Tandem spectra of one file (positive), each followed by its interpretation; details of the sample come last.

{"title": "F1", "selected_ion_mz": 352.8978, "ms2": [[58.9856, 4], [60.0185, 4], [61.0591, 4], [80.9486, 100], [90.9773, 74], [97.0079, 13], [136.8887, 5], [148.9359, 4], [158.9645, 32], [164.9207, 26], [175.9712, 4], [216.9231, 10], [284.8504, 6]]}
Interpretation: Likely inorganic or metal-containing ion. Estimated probability 0.80. tR 3.1 min. Energy setting: 27.5.

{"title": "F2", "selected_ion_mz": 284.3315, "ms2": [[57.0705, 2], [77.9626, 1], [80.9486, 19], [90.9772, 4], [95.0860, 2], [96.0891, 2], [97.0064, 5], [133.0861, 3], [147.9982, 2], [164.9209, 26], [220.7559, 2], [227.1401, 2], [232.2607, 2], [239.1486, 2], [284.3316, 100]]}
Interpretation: Small ions: 57.0705 C4H9+. No confident formula. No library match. The spectrum may be mixed. tR 3.1 min. Energy setting: 27.5.

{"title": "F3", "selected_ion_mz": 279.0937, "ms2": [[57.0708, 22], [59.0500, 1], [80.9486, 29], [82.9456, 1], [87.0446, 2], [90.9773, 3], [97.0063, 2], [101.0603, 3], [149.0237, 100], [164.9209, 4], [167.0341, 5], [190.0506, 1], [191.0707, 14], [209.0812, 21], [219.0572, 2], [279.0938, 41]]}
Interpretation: Best ion formula, uncertain: C18H16OP+. Much of the strong signal is not assigned to this ion. The spectrum may be mixed. tR 3.1 min. Energy setting: 27.5.

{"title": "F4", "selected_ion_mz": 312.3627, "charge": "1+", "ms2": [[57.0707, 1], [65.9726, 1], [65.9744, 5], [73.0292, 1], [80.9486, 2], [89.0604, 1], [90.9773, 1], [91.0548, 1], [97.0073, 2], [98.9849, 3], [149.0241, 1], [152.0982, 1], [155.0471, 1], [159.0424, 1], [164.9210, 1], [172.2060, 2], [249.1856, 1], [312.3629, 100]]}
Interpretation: Small ions: 91.0548 C7H7+, 89.0604 C4H9O2+, 73.0292 C3H5O2+. Commonly read as 91.0548 (benzyl or tropylium), though other structures fit. No confident formula. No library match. tR 3.1 min. Energy setting: 27.5.

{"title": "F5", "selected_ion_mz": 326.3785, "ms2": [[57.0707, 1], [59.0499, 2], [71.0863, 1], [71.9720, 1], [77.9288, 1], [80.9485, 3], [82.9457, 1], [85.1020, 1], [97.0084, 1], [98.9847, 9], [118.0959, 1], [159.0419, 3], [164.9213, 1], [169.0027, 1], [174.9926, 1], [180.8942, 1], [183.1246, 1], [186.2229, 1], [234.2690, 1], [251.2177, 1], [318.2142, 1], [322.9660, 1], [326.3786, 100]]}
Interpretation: Best ion formula, uncertain: C22H48N+. This spectrum alone may not be enough to confirm it. tR 3.1 min. Energy setting: 27.5.

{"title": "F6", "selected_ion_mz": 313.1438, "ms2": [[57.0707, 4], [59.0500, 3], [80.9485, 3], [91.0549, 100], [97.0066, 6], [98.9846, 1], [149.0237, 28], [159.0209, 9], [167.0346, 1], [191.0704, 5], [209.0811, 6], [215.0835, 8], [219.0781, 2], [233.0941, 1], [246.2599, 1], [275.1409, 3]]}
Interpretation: [M+H]+ of C19H20O4; probably Benzyl butyl phthalate, CCCCOC(=O)c1ccccc1C(=O)OCc1ccccc1 or a near isomer. Class: Benzene and substituted derivatives. Estimated probability 0.83. tR 3.1 min. Energy setting: 27.5.
Structure candidates for C19H20O4 [M+H]+, most likely first: Benzyl butyl phthalate, CCCCOC(=O)c1ccccc1C(=O)OCc1ccccc1, p=83%; other, p=17%
Peaks: 91.0549 = C7H7+; 149.0237 = C8H5O3+; 191.0704 = C11H11O3+; 209.0811 = C11H13O4+

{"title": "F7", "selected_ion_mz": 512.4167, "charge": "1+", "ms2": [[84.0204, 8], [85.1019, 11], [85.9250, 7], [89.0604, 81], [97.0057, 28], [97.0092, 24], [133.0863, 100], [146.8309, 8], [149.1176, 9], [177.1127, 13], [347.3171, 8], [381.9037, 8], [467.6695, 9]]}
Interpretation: Likely formula C26H54O8 ([M+NH4]+, ion C26H58NO8+). Estimated probability 0.71. tR 3.1 min. Energy setting: 27.5.
Structure candidates for C26H54O8 [M+NH4]+, most likely first: Dodecylheptaglycol, CCCCCCCCCCCCOCCOCCOCCOCCOCCOCCOCCO, p=39%; CCCCCCOCCOCCOCCOCCOCCOCCOCCOCCCCCC, p=10%; CCCCCCCOCCOCCOCCOCCOCCOCCOCCOCCCCC, p=6%; other, p=45%
Peaks: 85.1019 = C6H13+; 89.0604 = C4H9O2+; 133.0863 = C6H13O3+; 149.1176 = C7H17O3+; 177.1127 = C8H17O4+; 347.3171 = C20H43O4+

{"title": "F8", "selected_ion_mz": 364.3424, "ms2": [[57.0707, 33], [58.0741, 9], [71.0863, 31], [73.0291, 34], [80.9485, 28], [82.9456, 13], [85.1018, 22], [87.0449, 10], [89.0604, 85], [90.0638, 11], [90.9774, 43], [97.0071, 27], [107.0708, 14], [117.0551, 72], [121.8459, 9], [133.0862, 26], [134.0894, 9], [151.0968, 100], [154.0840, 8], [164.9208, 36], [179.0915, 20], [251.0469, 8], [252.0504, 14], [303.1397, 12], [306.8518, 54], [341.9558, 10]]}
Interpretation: Best ion formula, uncertain: C20H46NO4+. This scan alone may not settle the call. Estimated probability 0.72. The spectrum may be mixed. tR 3.2 min. Energy setting: 27.5.
Structure candidates for C20H42O4 [M+NH4]+, most likely first: 2-[2-(2-tetradecoxyethoxy)ethoxy]ethanol, CCCCCCCCCCCCCCOCCOCCOCCO, p=28%; other, p=72%
Peaks: 57.0707 = C4H9+; 71.0863 = C5H11+; 73.0291 = C3H5O2+; 85.1018 = C6H13+; 87.0449 = C4H7O2+; 107.0708 = C4H11O3+; 117.0551 = C5H9O3+; 151.0968 = C6H15O4+

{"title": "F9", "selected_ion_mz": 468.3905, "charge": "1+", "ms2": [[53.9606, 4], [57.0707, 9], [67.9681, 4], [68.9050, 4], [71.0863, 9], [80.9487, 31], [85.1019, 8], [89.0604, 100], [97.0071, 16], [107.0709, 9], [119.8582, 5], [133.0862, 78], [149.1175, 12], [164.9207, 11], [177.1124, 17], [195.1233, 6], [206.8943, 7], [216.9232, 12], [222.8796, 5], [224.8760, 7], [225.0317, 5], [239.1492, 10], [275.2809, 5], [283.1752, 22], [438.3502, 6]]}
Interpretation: Likely formula C24H50O7 ([M+NH4]+, ion C24H54NO7+). Estimated probability 0.78. tR 3.2 min. Energy setting: 27.5.
Structure candidates for C24H50O7 [M+NH4]+, most likely first: Hexaethylene glycol monododecyl ether, CCCCCCCCCCCCOCCOCCOCCOCCOCCOCCO, p=19%; other, p=81%
Peaks: 57.0707 = C4H9+; 71.0863 = C5H11+; 85.1019 = C6H13+; 107.0709 = C4H11O3+; 149.1175 = C7H17O3+; 195.1233 = C8H19O5+; 239.1492 = C10H23O6+

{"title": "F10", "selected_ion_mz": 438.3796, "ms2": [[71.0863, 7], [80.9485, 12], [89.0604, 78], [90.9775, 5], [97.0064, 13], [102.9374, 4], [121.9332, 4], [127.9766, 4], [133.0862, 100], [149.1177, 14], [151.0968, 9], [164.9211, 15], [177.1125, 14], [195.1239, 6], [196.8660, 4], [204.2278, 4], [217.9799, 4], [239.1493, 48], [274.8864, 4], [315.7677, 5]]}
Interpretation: Likely formula C23H48O6 ([M+NH4]+, ion C23H52NO6+). Estimated probability 0.84. tR 3.2 min. Energy setting: 27.5.
Structure candidates for C23H48O6 [M+NH4]+, most likely first: 2-[2-[2-[2-(2-tridecoxyethoxy)ethoxy]ethoxy]ethoxy]ethanol, CCCCCCCCCCCCCOCCOCCOCCOCCOCCO, p=15%; CCCCCCCCCCCC(C)OCCOCCOCCOCCOCCO (in silico), p=8%; other, p=77%
Peaks: 71.0863 = C5H11+; 149.1177 = C7H17O3+; 151.0968 = C6H15O4+; 195.1239 = C8H19O5+; 239.1493 = C10H23O6+

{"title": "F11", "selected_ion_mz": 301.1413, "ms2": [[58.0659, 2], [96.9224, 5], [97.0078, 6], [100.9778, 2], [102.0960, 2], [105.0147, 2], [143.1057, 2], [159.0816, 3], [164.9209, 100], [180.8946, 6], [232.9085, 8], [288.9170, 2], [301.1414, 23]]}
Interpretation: The ion is C16H22NaO4+. This ion alone may not settle the call. Much of the strong signal is not assigned to this ion. tR 3.2 min. Energy setting: 27.5.

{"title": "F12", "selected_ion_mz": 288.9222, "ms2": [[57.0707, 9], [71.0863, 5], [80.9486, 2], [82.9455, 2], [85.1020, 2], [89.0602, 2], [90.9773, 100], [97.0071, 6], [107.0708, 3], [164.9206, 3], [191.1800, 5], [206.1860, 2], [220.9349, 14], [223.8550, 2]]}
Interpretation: Likely inorganic or metal-containing ion. This scan alone may not settle the call. Estimated probability 0.78. The spectrum may be mixed. tR 3.2 min. Energy setting: 27.5.

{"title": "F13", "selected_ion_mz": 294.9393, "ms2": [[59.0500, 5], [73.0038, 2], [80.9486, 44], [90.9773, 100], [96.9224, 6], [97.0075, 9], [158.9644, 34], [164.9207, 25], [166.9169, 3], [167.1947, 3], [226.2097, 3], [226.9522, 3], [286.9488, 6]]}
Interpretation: Likely inorganic or metal-containing ion. Estimated probability 0.80. The spectrum may be mixed. tR 3.2 min. Energy setting: 27.5.

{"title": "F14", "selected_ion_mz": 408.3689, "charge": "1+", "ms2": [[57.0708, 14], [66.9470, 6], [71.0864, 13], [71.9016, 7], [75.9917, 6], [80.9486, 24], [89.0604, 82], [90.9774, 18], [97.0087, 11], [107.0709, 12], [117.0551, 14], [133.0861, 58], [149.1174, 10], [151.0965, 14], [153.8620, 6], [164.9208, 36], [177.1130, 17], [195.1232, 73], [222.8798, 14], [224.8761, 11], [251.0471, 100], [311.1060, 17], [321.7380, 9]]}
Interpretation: Best ion formula, uncertain: C22H50NO5+. Estimated probability 0.64. The spectrum may be mixed. tR 3.2 min. Energy setting: 27.5.
Structure candidates for C22H46O5 [M+NH4]+, most likely first: 2-[2-[2-(2-tetradecoxyethoxy)ethoxy]ethoxy]ethanol, CCCCCCCCCCCCCCOCCOCCOCCOCCO, p=39%; CCCCCCCCCCCCC(C)OCCOCCOCCOCCO (in silico), p=3%; other, p=58%
Peaks: 57.0708 = C4H9+; 71.0864 = C5H11+; 107.0709 = C4H11O3+; 117.0551 = C5H9O3+; 149.1174 = C7H17O3+; 151.0965 = C6H15O4+; 195.1232 = C8H19O5+

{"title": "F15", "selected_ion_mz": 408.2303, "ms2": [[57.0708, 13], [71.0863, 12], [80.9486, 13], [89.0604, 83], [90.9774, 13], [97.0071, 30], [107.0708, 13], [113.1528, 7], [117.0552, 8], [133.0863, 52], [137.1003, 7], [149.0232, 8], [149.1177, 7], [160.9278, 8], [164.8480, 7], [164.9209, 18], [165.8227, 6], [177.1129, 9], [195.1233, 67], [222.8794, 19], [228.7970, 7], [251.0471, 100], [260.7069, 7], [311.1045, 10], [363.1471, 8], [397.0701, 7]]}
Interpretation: Small ions: 149.1177 C7H17O3+, 133.0863 C6H13O3+, 117.0552 C5H9O3+, 107.0708 C4H11O3+, 89.0604 C4H9O2+, 71.0863 C5H11+. Commonly read as 133.0863 (polyethylene glycol unit), 89.0604 (polyethylene glycol unit), though other structures fit. No confident formula. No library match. The spectrum may be mixed. tR 3.2 min. Energy setting: 27.5.

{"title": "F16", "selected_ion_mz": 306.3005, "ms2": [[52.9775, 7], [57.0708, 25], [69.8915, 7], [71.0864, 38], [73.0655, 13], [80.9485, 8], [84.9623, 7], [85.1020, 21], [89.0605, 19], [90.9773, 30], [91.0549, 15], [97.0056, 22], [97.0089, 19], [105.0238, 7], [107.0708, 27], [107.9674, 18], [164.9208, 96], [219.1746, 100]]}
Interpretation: Likely formula C17H36O3 ([M+NH4]+, ion C17H40NO3+). Much of the strong signal is not assigned to this ion. tR 3.2 min. Energy setting: 27.5.

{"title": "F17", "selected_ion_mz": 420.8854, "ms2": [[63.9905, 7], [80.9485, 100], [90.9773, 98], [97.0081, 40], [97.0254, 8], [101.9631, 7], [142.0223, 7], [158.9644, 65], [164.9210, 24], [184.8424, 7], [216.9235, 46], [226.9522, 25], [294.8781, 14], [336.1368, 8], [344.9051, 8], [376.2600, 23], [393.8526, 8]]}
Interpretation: Likely inorganic or metal-containing ion. Estimated probability 0.80. tR 3.2 min. Energy setting: 27.5.

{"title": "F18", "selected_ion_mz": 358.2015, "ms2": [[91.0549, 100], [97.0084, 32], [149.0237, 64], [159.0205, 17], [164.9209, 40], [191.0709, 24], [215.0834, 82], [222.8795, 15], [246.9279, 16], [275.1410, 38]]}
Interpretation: Best ion formula, uncertain: C21H28NO4+. This spectrum alone may not be enough to confirm it. tR 3.3 min. Energy setting: 27.5.

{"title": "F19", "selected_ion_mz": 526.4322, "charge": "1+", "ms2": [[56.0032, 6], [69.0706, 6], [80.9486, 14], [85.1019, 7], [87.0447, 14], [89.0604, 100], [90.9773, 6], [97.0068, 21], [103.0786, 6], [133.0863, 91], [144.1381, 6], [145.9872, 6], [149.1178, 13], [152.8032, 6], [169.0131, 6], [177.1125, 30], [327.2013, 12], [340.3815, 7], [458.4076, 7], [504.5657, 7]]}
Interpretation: Likely formula C27H56O8 ([M+NH4]+, ion C27H60NO8+). Class: Organooxygen compounds. Estimated probability 0.88. tR 3.3 min. Energy setting: 27.5.
Structure candidates for C27H56O8 [M+NH4]+, most likely first: CCCCCCCCCCCCCOCCOCCOCCOCCOCCOCCOCCO, p=27%; CC(C)CCCCCCCCCCOCCOCCOCCOCCOCCOCCOCCO, p=7%; CCCCCCCCCCCC(C)OCCOCCOCCOCCOCCOCCOCCO (in silico), p=4%; other, p=62%
Peaks: 69.0706 = C5H9+; 85.1019 = C6H13+; 87.0447 = C4H7O2+; 149.1178 = C7H17O3+

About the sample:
Sample origin: Homo sapiens
Mass spectrometer: Thermo Q Exactive Orbitrap
Method: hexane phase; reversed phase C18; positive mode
Treatment: adipogenic differentiation cocktail
Material: Adipocyte spheroids
Time: day 19
Strain: TERT-hWA
Extract: hexane phase
Dataset: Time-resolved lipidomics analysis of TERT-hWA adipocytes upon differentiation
